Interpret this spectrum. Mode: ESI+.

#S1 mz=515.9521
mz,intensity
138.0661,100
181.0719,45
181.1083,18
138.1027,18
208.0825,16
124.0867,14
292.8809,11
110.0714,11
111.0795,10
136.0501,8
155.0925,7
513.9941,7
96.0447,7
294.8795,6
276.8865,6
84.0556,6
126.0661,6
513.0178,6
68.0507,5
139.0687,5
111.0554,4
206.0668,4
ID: Small ions: 155.0925 C6H11N4O+, 138.1027 C7H12N3+, 138.0661 C6H8N3O+, 126.0661 C5H8N3O+, 124.0867 C6H10N3+, 110.0714 C5H8N3+, 96.0447 C5H6NO+, 84.0556 C3H6N3+. No confident formula. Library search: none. Elutes at 337 s.

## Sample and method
Organism or sample type: Aplysina (sponge)
Preparation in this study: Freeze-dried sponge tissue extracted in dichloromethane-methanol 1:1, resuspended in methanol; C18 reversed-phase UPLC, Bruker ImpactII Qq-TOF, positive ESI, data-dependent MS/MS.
Material: frozen sponge tissue
Extract: dichloromethane-methanol (1:1)
Setting: Florida Keys
Method: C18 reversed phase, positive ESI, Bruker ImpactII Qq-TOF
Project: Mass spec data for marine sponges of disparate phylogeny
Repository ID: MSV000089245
